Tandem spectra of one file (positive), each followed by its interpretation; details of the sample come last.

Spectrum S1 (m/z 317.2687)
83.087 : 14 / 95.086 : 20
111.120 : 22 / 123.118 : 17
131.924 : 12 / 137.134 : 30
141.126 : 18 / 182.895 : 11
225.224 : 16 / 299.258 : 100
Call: Probably MG 15:0, C18H36O4, as [M+H]+. Retention time: 8.8 min.

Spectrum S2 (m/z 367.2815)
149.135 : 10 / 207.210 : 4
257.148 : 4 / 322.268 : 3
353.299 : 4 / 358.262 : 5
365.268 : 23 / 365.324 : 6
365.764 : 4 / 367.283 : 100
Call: Best ion formula, uncertain: C20H40NaO4+. This ion alone may not settle the call. Retention time: 8.9 min.

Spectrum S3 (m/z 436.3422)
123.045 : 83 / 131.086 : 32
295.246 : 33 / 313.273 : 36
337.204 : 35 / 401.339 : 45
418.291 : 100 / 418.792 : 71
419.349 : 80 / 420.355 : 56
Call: Best ion formula, uncertain: C26H46NO4+. Some main peaks are unassigned, so the spectrum may be mixed. Retention time: 9.0 min.

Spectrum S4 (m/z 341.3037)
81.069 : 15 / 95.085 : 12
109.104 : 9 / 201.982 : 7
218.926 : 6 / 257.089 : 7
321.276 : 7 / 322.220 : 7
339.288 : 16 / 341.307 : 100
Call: By mass alone: 95.085 C7H11+, 81.069 C6H9+. Retention time: 9.1 min.

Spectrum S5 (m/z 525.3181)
145.085 : 100 C7H13O3+ / 155.008 : 16
156.019 : 6 / 173.021 : 7 C3H10O6P+
184.073 : 7 / 281.083 : 22
327.201 : 12 / 341.302 : 6
353.307 : 20 / 507.308 : 22 C25H48O8P+
Call: Best ion formula, uncertain: C25H50O9P+. Likely class: Glycerophospholipids. Estimated probability 0.81. Retention time: 9.1 min.

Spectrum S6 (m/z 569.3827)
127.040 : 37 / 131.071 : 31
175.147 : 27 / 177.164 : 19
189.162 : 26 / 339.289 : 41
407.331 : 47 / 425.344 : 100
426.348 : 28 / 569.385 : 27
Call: Best ion formula, uncertain: C35H53O6+. Retention time: 9.2 min.

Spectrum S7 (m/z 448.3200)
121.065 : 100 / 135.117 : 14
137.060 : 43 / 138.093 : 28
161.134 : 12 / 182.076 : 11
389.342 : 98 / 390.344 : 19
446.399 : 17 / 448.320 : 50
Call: Best ion formula, uncertain: C30H42NO2+. Retention time: 9.4 min.

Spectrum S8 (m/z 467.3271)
130.065 : 13 C9H8N+ / 146.060 : 27 C9H8NO+
159.093 : 39 / 188.071 : 100 C11H10NO2+
205.097 : 49 C11H13N2O2+ / 339.293 : 12
447.386 : 14 / 449.323 : 13
465.331 : 59 / 467.325 : 31 precursor
Call: Probably FA 18:2 amide of tryptophan, C29H42N2O3, as [M+H]+. A better scan would help confirm this. Estimated probability 0.70. Retention time: 9.6 min.

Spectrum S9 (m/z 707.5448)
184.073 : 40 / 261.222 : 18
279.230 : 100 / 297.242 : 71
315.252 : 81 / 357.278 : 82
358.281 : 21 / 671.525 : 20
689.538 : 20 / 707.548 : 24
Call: Neutral losses: 2 H2O to 671.525. Retention time: 9.6 min.

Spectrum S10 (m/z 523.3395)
95.086 : 11 C7H11+ / 123.117 : 12 C9H15+
142.026 : 21 C6H6O4+• / 155.010 : 100 C3H8O5P+
173.018 : 43 / 229.045 : 31
281.076 : 17 / 355.319 : 35 C22H43O3+
521.326 : 13 / 523.340 : 49 precursor
Call: Best ion formula, uncertain: C26H52O8P+. Likely class: Glycerophospholipids. Estimated probability 0.59. Retention time: 9.8 min.

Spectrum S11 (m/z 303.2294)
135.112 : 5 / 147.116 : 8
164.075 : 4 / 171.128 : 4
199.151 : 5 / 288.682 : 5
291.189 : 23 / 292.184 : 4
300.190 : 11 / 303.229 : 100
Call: Best ion formula, uncertain: C18H32NaO2+. A better scan would help confirm this. Retention time: 9.8 min.

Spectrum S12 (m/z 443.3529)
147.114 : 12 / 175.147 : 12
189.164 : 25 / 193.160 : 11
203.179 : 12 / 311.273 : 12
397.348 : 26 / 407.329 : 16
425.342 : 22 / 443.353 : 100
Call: Best ion formula, uncertain: C29H47O3+. Retention time: 9.8 min.

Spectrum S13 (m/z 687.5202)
201.163 : 8 C15H21+ / 221.153 : 7 C14H21O2+
277.217 : 20 / 295.227 : 100 C18H31O3+
296.230 : 11 / 313.236 : 40 C18H33O4+
314.240 : 9 / 357.279 : 50 C24H37O2+
358.280 : 12 / 687.522 : 41 precursor
Call: Best ion formula, uncertain: C42H71O7+. Estimated probability 0.57. Retention time: 10.0 min.

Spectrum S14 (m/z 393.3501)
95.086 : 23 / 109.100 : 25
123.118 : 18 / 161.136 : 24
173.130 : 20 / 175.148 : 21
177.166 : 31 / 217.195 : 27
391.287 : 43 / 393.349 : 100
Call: Best ion formula, uncertain: C29H45+. Possibly formed in the source. Retention time: 10.1 min.

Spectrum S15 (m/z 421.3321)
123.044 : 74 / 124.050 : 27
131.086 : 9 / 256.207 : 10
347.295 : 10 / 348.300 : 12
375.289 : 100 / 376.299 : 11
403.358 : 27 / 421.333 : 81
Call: Neutral losses: C2H6O to 375.289. By mass alone: 131.086 C10H11+, 123.044 C7H7O2+. Retention time: 10.5 min.

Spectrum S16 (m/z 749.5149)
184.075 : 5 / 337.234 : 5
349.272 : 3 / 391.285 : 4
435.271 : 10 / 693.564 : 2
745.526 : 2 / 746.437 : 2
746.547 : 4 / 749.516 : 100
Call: Unassigned. Retention time: 10.6 min.

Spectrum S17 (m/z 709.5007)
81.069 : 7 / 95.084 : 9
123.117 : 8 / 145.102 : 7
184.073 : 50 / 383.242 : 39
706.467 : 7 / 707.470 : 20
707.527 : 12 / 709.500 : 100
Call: By mass alone: 123.117 C9H15+. Retention time: 10.6 min.

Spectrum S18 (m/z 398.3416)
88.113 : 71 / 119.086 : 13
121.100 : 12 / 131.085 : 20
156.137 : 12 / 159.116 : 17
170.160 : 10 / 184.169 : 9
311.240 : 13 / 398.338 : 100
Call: By mass alone: 131.085 C10H11+, 121.100 C9H13+, 119.086 C9H11+. Retention time: 10.7 min.

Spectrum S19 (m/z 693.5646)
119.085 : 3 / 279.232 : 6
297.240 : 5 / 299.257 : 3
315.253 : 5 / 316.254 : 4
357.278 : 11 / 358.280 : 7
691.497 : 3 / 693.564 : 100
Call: By mass alone: 119.085 C9H11+. Retention time: 10.7 min.

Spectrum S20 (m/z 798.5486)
184.074 : 27 C5H15NO4P+ / 313.274 : 31 C19H37O3+
314.276 : 9 / 326.304 : 7 C20H40NO2+
454.291 : 8 C21H45NO7P+ / 520.506 : 10 C34H66NO2+
536.504 : 10 C34H66NO3+ / 538.521 : 100 C34H68NO3+
539.525 : 33 / 540.525 : 13
Call: A weak lead: PI-Cer 34:0;O3, C40H80NO12P, [M+H]+. Estimated probability 0.68. Retention time: 10.8 min.

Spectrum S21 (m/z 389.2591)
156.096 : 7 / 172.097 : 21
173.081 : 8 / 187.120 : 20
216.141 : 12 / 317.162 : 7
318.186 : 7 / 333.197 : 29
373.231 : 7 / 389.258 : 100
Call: Neutral losses: C4H8 to 333.197. By mass alone: 172.097 C8H14NO3+. Retention time: 10.9 min.

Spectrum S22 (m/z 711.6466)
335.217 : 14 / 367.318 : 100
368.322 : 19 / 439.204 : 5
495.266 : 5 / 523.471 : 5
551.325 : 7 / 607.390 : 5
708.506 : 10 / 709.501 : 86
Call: Best ion formula, uncertain: C42H88NaO6+. A better scan would help confirm this. Retention time: 11.3 min.

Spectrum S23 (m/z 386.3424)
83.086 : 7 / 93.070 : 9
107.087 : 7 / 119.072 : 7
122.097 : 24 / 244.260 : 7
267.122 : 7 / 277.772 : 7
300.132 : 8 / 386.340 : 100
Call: The ion is C26H44NO+. A better scan would help confirm this. Retention time: 11.3 min.

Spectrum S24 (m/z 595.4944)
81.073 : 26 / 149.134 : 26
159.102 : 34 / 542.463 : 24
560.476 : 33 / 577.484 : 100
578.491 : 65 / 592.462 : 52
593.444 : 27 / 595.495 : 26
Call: Best ion formula, uncertain: C36H67O6+. A better scan would help confirm this. Some main peaks are unassigned, so the spectrum may be mixed. Retention time: 11.3 min.

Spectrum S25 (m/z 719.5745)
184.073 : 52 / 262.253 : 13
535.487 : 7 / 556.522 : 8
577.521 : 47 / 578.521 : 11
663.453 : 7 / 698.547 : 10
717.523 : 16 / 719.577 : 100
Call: Best ion formula, uncertain: C40H81NO7P+. The selected precursor is its M+1 isotope peak. Estimated probability 0.52. Retention time: 11.9 min.

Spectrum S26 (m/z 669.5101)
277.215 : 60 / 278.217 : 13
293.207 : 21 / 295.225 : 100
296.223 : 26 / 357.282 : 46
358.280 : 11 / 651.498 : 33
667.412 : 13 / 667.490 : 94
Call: Best ion formula, uncertain: C42H69O6+. A better scan would help confirm this. Retention time: 12.0 min.

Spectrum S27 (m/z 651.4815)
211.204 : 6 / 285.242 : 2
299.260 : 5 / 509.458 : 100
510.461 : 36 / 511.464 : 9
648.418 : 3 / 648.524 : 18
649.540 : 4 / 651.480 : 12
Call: Best ion formula, uncertain: C34H69NO8P+. The selected precursor is its M+1 isotope peak. Estimated probability 0.81. Retention time: 12.3 min.

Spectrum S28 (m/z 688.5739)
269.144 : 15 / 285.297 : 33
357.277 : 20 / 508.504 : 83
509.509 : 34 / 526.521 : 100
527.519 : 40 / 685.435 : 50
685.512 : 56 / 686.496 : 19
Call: Best ion formula, uncertain: C39H78NO8+. A better scan would help confirm this. Retention time: 12.5 min.

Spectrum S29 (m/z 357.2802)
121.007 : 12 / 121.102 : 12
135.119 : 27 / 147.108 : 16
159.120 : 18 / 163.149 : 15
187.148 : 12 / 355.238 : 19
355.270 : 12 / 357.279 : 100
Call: Best ion formula, uncertain: C24H37O2+. Possibly formed in the source. Retention time: 12.5 min.

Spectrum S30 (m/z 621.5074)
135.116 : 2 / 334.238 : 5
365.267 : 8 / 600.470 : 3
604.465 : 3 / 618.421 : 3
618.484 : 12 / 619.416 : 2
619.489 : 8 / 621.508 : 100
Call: Best ion formula, uncertain: C38H69O6+. This ion alone may not settle the call. Retention time: 12.7 min.

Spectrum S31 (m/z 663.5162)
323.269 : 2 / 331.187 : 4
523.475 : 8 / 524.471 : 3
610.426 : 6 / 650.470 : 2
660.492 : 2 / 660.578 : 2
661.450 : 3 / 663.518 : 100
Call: No annotation. Retention time: 13.2 min.

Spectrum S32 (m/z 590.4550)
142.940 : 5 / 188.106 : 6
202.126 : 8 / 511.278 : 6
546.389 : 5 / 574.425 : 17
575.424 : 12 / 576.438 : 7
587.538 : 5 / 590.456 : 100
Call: Unassigned. Retention time: 13.2 min.

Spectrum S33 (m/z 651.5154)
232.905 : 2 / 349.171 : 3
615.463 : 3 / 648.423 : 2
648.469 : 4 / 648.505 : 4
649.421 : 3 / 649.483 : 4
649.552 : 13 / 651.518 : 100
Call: Best ion formula, uncertain: C37H72NaO7+. This ion alone may not settle the call. Retention time: 13.4 min.

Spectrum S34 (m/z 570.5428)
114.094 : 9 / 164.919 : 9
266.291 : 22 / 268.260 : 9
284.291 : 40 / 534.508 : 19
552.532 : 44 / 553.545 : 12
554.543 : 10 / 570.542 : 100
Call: Best ion formula, uncertain: C35H72NO4+. Retention time: 13.5 min.

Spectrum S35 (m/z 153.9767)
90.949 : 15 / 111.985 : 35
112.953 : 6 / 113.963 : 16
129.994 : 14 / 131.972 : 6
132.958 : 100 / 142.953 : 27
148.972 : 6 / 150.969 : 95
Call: Reads as inorganic or metal-containing ion. Estimated probability 0.80. Retention time: 15.0 min.

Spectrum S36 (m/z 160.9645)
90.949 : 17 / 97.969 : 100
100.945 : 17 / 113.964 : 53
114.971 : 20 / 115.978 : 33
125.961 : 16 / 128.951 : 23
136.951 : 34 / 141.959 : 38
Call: Reads as inorganic or metal-containing ion. Estimated probability 0.80. Retention time: 15.0 min.

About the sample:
Organism or sample type: Mus musculus
Mass spectrometer: maXis
Preparation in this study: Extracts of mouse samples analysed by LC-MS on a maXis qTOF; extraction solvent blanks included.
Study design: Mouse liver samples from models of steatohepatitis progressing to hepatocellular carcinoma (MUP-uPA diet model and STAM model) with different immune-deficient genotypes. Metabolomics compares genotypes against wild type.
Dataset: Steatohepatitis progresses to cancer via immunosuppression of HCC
Keywords: HCC, NAFLD, NASH
MassIVE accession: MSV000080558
